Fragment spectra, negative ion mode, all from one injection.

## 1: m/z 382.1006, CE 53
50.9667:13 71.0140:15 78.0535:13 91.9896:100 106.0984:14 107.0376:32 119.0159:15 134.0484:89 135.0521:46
Ion formula C14H16N5O8-; adduct and structure open. Likely class: Purine nucleosides. This scan alone may not settle the call. Retention time: 8.2 min.
Ranked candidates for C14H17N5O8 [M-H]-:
  S-N6-succinyladenosine, O=C(O)CC(Nc1ncnc2c1ncn2C1OC(CO)C(O)C1O)C(=O)O, p=0.34
  something else, p=0.66

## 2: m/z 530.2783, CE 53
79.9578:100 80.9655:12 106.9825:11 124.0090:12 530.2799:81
Likely formula C26H45NO8S ([M-H]-, ion C26H44NO8S-). Retention time: 7.2 min.

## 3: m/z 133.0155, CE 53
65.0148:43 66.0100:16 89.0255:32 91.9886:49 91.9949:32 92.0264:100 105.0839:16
Ion formula probably C5HN4O-. This scan alone may not settle the call. Much of the strong signal is not assigned to this ion. Retention time: 7.4 min.

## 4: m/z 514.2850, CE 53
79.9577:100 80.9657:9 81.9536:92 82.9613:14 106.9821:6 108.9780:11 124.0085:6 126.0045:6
Likely Taurocholic acid, CC(CCC(=O)NCCS(=O)(=O)O)C1CCC2C3C(O)CC4CC(O)CCC4(C)C3CC(O)C12C or a close isomer (C26H45NO7S, [M-H]-). Retention time: 7.2 min.
Ranked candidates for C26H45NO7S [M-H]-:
  taurohyocholic acid, CC(CCC(=O)NCCS(=O)(=O)O)C1CCC2C3C(O)C(O)C4CC(O)CCC4(C)C3CCC12C, p=0.07
  Taurocholic acid, CC(CCC(=O)NCCS(=O)(=O)O)C1CCC2C3C(O)CC4CC(O)CCC4(C)C3CC(O)C12C, p=0.06
  CC(CCC(=O)NCCS(=O)(=O)O)C1CCC2C3(O)CCC4CC(O)CCC4(C)C3CC(O)C12C, p=0.04
  something else, p=0.83

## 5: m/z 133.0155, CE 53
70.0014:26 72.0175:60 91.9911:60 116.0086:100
Ion formula probably C5HN4O-. This scan alone may not settle the call. Much of the strong signal is not assigned to this ion. Retention time: 7.2 min.

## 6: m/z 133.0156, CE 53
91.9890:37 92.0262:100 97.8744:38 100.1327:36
Ion formula probably C5HN4O-. This scan alone may not settle the call. Much of the strong signal is not assigned to this ion. Retention time: 8.1 min.

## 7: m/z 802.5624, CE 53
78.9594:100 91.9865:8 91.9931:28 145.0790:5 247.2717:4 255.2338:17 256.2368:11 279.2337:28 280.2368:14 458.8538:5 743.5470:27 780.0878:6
Likely formula C42H80NO8P ([M+HCOO]-, ion C43H81NO10P-). This scan alone may not settle the call. Retention time: 8.3 min.

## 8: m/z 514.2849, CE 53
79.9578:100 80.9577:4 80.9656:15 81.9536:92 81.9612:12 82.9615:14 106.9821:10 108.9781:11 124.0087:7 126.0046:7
Main product ions: 126.0046 CH4NO6-, 108.9781 CHO6-, 80.9656 HO3S-. Likely Taurocholic acid, CC(CCC(=O)NCCS(=O)(=O)O)C1CCC2C3C(O)CC4CC(O)CCC4(C)C3CC(O)C12C or a close isomer (C26H45NO7S, [M-H]-). Retention time: 7.1 min.

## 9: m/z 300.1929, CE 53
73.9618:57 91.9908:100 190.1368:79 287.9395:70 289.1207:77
Ion formula C14H26N3O4-; adduct and structure open. This scan alone may not settle the call. Much of the strong signal is not assigned to this ion. Retention time: 8.3 min.

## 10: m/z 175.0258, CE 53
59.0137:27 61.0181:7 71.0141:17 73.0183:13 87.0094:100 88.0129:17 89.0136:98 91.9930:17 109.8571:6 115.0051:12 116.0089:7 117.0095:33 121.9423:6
Neutral losses: C2H4O2 to 115.0051. Ion formula probably C6H7O6-. Much of the strong signal is not assigned to this ion. Retention time: 7.8 min.

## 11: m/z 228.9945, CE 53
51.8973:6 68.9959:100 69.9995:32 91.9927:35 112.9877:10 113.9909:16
Ion formula C4H3F6O4-; adduct and structure open. Likely class: Organooxygen compounds. This scan alone may not settle the call. Retention time: 7.9 min.

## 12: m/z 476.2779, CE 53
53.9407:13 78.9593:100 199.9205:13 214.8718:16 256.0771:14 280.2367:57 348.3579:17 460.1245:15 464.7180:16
Ion formula C23H43NO7P-; adduct and structure open. This scan alone may not settle the call. Retention time: 7.7 min.

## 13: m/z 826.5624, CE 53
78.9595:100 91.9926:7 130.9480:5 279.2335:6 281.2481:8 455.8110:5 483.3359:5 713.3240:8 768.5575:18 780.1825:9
Ion formula probably C45H81NO10P-. This scan alone may not settle the call. Retention time: 8.2 min.

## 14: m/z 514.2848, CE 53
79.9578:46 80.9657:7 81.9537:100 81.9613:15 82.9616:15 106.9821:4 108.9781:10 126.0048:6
Ion formula probably C26H44NO7S-. Much of the strong signal is not assigned to this ion. Retention time: 7.1 min.

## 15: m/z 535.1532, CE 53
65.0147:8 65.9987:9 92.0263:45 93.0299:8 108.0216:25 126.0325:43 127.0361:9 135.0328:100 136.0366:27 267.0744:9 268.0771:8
Ion formula probably C20H23N8O10-. Retention time: 7.4 min.
Ranked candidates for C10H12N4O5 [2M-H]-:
  Inosine, O=c1nc[nH]c2c1ncn2C1OC(CO)C(O)C1O, p=0.30
  something else, p=0.70

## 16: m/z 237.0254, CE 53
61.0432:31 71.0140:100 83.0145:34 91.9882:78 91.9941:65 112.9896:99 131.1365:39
Ion formula probably C7H9O9-. Another ion of the same compound would help confirm this. Much of the strong signal is not assigned to this ion. Retention time: 7.4 min.

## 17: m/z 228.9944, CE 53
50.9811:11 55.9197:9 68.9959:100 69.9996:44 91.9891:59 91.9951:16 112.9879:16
Ion formula C4H3F6O4-; adduct and structure open. This scan alone may not settle the call. Much of the strong signal is not assigned to this ion. Retention time: 7.5 min.

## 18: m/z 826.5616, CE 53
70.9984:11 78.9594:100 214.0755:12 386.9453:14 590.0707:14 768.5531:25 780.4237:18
Ion formula probably C45H81NO10P-. This scan alone may not settle the call. Retention time: 8.2 min.

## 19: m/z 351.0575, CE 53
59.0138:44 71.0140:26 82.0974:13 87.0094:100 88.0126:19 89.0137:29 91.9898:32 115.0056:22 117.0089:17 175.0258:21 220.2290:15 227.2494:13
Neutral losses: C6H8O6 to 175.0258. Ion formula probably C12H15O12-. Retention time: 7.8 min.

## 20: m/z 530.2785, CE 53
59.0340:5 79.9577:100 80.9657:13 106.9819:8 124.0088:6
Fragment formulas: 106.9819 C2H3O3S-, 80.9657 HO3S-. Likely formula C26H45NO8S ([M-H]-, ion C26H44NO8S-). Retention time: 7.6 min.

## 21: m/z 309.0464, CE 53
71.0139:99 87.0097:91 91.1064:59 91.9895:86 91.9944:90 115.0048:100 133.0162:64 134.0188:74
Likely formula C10H14O11 ([M-H]-, ion C10H13O11-). This scan alone may not settle the call. Retention time: 7.9 min.

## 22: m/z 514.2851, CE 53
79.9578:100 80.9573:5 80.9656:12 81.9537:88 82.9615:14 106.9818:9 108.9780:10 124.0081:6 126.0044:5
Likely Taurocholic acid, CC(CCC(=O)NCCS(=O)(=O)O)C1CCC2C3C(O)CC4CC(O)CCC4(C)C3CC(O)C12C or a close isomer (C26H45NO7S, [M-H]-). Retention time: 7.2 min.
Ranked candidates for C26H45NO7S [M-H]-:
  taurohyocholic acid, CC(CCC(=O)NCCS(=O)(=O)O)C1CCC2C3C(O)C(O)C4CC(O)CCC4(C)C3CCC12C, p=0.07
  Taurocholic acid, CC(CCC(=O)NCCS(=O)(=O)O)C1CCC2C3C(O)CC4CC(O)CCC4(C)C3CC(O)C12C, p=0.06
  CC(CCC(=O)NCCS(=O)(=O)O)C1CCC2C3(O)CCC4CC(O)CCC4(C)C3CC(O)C12C, p=0.04
  something else, p=0.83

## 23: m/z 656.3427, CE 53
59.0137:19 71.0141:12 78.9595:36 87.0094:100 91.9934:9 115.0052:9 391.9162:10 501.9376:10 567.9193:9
Small ions: 71.0141 C3H3O2-, 59.0137 C2H3O2-. Retention time: 7.8 min.

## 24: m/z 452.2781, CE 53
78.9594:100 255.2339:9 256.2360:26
Probably PE O-16:0, C21H44NO7P, as [M-H]-. Retention time: 7.8 min.

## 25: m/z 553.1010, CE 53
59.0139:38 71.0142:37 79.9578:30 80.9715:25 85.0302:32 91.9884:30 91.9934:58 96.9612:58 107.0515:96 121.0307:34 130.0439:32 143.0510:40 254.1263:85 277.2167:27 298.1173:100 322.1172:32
Ion formula probably C24H25O13S-. Retention time: 7.5 min.

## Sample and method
Species: Mus musculus
Acquired on: Thermo Q Exactive Orbitrap
Treatment: intracerebroventricular leptin
Time: 4 h after injection
Material: duodenum intestinal content
Dose: 3 µg per mouse
This injection: treatment group: Leptin; chromatography: HILIC; Merck SeQuant ZIC-HILIC (150 x 2.1 mm, 5 µm)
Project: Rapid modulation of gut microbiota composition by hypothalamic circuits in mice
